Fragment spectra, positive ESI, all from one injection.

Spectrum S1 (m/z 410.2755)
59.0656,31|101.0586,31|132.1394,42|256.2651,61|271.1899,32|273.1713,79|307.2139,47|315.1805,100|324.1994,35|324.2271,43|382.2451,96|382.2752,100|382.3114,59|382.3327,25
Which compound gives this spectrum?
Mass differences fit C2H4 to 382.2451. Low-mass fragments fit 132.1394 C7H18NO+. Elutes at 2.5 min.

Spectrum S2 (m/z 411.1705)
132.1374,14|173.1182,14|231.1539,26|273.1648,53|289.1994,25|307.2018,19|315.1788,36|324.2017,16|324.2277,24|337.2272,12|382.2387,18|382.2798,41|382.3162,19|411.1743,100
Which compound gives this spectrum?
Low-mass fragments fit 132.1374 C7H18NO+. Elutes at 2.5 min.

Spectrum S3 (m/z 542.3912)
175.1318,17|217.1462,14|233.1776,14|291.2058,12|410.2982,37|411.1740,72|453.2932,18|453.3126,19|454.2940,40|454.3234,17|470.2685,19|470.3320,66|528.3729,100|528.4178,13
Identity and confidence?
Not annotated. Elutes at 2.5 min.

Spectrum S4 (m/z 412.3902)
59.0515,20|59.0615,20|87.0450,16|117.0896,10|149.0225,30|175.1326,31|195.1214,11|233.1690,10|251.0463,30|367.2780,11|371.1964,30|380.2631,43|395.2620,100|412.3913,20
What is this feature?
Low-mass fragments fit 87.0450 C4H7O2+, 59.0615 C2H7N2+. Elutes at 2.6 min.

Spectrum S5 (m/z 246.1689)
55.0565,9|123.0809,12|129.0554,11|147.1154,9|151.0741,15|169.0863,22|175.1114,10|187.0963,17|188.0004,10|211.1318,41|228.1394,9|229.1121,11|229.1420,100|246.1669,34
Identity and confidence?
Ranked ion formulas (unconfirmed): C12H24NO4+ 0.83. Assuming C12H24NO4+: fragments: 229.1420 C12H21O4+, 211.1318 C12H19O3+, 187.0963 C9H15O4+, 175.1114 C12H15O+, 169.0863 C9H13O3+, 151.0741 C9H11O2+, 147.1154 C11H15+, 129.0554 C6H9O3+, 123.0809 C8H11O+. Mass differences fit NH3 to 229.1420, H2O + NH3 to 211.1318, C3H9N to 187.0963. Elutes at 2.9 min.

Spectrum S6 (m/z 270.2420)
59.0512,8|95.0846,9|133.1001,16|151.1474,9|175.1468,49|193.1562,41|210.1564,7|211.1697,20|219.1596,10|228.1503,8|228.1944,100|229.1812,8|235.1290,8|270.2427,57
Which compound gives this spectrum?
Mass differences fit C3H6 to 228.1944, C3H9N to 211.1697. Elutes at 3.0 min.

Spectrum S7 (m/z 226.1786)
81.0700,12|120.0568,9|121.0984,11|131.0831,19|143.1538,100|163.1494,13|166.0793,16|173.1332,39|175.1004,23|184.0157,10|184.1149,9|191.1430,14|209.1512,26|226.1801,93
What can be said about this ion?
Composition C13H24NO2+; not identified further. This scan alone may not settle the call. Elutes at 3.1 min.

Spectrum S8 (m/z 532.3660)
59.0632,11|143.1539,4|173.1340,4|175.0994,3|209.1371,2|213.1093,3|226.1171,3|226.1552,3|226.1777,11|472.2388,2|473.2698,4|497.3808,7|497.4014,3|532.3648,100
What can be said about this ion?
Low-mass fragments fit 143.1539 C8H19N2+. Elutes at 3.1 min.

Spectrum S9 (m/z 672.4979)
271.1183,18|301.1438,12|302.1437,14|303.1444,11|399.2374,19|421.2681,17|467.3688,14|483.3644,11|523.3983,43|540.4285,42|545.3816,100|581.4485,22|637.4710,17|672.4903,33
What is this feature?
Ranked ion formulas (unconfirmed): C37H71NO7P+ 0.56. Top candidate: [M+H]+ of C37H70NO7P. Assuming C37H71NO7P+: assigned ions: 467.3688 C28H52O3P+, 421.2681 C21H42O6P+, 301.1438 C18H21O4+. Elutes at 3.3 min.

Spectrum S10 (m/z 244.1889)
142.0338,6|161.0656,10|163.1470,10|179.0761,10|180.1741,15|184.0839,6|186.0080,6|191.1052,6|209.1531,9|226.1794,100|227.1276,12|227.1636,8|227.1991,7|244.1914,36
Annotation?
Best ion formula, uncertain: C13H26NO3+. (p = 0.59). Elutes at 4.9 min.
Annotated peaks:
- 163.1470 C12H19+ loss of CH7NO3
- 180.1741 C12H22N+ loss of CH2O2 + H2O
- 209.1531 C13H21O2+ loss of H2O + NH3
- 226.1794 C13H24NO2+ loss of H2O
- 227.1636 C13H23O3+ loss of NH3
- 244.1914 precursor
Possible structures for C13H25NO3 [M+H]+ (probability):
- N-Undecanoylglycine, CCCCCCCCCCC(=O)NCC(=O)O: 39%
- not listed: 61%

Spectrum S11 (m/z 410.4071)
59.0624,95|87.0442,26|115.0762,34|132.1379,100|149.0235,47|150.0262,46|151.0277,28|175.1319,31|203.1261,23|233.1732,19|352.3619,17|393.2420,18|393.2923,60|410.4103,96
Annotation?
Low-mass fragments fit 132.1379 C7H18NO+, 115.0762 C6H11O2+, 87.0442 C4H7O2+. Elutes at 5.2 min.

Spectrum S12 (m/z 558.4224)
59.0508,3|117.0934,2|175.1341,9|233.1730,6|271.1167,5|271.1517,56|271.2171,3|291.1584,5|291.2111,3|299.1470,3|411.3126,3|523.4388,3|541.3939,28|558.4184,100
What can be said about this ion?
Mass differences fit NH3 to 541.3939. Elutes at 5.3 min.

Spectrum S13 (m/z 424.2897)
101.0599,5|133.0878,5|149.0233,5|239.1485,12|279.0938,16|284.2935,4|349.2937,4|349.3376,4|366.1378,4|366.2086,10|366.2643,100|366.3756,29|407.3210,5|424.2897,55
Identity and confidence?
Ranked ion formulas (unconfirmed): C20H42NO8+ 0.18. Elutes at 5.4 min.

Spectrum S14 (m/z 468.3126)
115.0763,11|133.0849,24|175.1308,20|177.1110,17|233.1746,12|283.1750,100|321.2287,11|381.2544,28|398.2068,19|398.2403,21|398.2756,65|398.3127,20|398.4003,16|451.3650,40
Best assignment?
Low-mass fragments fit 115.0763 C6H11O2+. Elutes at 5.4 min.

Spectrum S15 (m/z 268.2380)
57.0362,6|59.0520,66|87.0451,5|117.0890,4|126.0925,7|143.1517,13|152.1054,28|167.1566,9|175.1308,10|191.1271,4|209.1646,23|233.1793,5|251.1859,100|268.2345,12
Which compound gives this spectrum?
Mass differences fit C3H9N to 209.1646. Low-mass fragments fit 126.0925 C7H12NO+. Elutes at 5.5 min.

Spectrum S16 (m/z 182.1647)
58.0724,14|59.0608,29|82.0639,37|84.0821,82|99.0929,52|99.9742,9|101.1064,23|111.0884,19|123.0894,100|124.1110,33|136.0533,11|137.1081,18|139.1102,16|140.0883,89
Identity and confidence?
Low-mass fragments fit 137.1081 C8H13N2+, 101.1064 C5H13N2+, 99.0929 C5H11N2+, 84.0821 C5H10N+, 59.0608 C2H7N2+. Elutes at 5.6 min.

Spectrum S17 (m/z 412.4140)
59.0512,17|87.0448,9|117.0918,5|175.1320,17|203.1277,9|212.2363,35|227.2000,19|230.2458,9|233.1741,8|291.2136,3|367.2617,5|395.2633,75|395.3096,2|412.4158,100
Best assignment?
Best ion formula, uncertain: C26H54NO2+. Elutes at 5.6 min.

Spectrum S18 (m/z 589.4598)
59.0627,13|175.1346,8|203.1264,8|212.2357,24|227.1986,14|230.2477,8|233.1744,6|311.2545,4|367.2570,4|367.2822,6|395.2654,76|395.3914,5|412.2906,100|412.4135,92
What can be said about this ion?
Ranked ion formulas (unconfirmed): C35H61N2O5+ 0.08. Elutes at 5.7 min.

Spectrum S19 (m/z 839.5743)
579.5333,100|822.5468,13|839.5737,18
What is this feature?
Best ion formula, uncertain: C49H80N2O7P+. Another ion of the same compound would help confirm this. (p = 0.51). Elutes at 5.8 min.
Annotated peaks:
- 822.5468 C49H77NO7P+ loss of NH3
- 839.5737 precursor

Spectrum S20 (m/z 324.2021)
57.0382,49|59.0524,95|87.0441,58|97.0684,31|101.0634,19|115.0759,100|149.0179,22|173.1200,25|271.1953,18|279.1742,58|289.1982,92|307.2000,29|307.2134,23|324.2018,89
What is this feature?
Best ion formula, uncertain: C14H30NO7+. This spectrum alone may not be enough to confirm it. Elutes at 5.8 min.

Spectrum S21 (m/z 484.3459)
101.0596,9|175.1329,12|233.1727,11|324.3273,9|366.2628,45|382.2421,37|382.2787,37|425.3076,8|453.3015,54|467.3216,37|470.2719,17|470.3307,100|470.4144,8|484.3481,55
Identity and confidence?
Ranked ion formulas (unconfirmed): C27H50NO4S+ 0.72. Assuming C27H50NO4S+: fragments: 470.3307 C26H48NO4S+, 467.3216 C27H47O4S+, 453.3015 C26H45O4S+, 425.3076 C25H45O3S+, 382.2787 C22H40NO2S+, 382.2421 C21H36NO3S+, 366.2628 C21H36NO4+, 324.3273 C21H42NO+, 233.1727 C12H25O4+, 175.1329 C9H19O3+, 101.0596 C5H9O2+. Mass differences fit NH3 to 467.3216, CH5N to 453.3015. Elutes at 5.8 min.

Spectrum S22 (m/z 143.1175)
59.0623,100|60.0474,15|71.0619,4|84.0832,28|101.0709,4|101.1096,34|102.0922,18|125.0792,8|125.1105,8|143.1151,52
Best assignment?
Best ion formula, uncertain: C7H15N2O+. This spectrum alone may not be enough to confirm it. Elutes at 5.9 min.

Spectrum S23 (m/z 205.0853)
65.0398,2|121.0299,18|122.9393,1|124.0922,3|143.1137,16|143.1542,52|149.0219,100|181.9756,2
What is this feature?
Likely Monobutyl phthalate, CCCCOC(=O)c1ccccc1C(=O)O or a close isomer (C12H14O4, [M+H-H2O]+). Class: Benzene and substituted derivatives. (p = 0.75). Elutes at 5.9 min.
Annotated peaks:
- 149.0219 C8H5O3+ loss of C4H8
Possible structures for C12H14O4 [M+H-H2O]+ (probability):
- Monobutyl phthalate, CCCCOC(=O)c1ccccc1C(=O)O: 45%
- not listed: 55%

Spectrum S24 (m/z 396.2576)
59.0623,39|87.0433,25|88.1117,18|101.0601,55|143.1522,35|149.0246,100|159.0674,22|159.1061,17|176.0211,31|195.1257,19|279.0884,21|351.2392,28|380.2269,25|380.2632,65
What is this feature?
Low-mass fragments fit 88.1117 C5H14N+, 87.0433 C4H7O2+. Elutes at 5.9 min.

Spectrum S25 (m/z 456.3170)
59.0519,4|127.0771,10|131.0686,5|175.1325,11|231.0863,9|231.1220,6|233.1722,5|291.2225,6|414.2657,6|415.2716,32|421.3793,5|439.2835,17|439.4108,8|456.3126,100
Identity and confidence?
Best ion formula, uncertain: C21H46NO9+. This spectrum alone may not be enough to confirm it. Elutes at 6.0 min.

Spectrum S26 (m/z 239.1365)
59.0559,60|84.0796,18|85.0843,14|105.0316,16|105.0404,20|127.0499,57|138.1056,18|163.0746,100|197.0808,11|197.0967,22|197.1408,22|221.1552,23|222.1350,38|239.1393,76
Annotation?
Low-mass fragments fit 84.0796 C5H10N+. Elutes at 6.0 min.

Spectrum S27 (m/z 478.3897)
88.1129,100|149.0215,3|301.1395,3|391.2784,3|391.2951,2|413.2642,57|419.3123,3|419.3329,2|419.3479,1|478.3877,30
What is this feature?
Best ion formula, uncertain: C29H52NO4+. This spectrum alone may not be enough to confirm it. (p = 0.63). Elutes at 6.0 min.
Annotated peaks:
- 88.1129 C5H14N+
- 478.3877 precursor

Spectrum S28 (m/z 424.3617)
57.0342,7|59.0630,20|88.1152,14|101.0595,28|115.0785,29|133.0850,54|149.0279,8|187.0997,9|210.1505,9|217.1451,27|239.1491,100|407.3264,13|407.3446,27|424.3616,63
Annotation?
Best ion formula, uncertain: C22H50NO6+. This spectrum alone may not be enough to confirm it. (p = 0.64). Elutes at 6.1 min.
Annotated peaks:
- 57.0342 C3H5O+
- 101.0595 C5H9O2+
- 210.1505 C12H20NO2+
- 217.1451 C11H21O4+
- 239.1491 C10H23O6+ loss of C12H27N
- 424.3616 precursor
Possible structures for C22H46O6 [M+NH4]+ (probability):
- Laureth-5, CCCCCCCCCCCCOCCOCCOCCOCCOCCO: 36%
- CCCCCCC(C)CCCCOCCOCCOCCOCCOCCO: 3%
- not listed: 61%

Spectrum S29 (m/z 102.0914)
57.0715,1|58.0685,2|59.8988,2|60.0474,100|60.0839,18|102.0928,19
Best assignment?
Best ion formula, uncertain: C5H12NO+. Some main peaks are unassigned, so the spectrum may be mixed. Elutes at 6.3 min.

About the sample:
Organism or sample type: Mus musculus
Material: lipid standards
Run type: standard
Method: QTOF positive mode
Study: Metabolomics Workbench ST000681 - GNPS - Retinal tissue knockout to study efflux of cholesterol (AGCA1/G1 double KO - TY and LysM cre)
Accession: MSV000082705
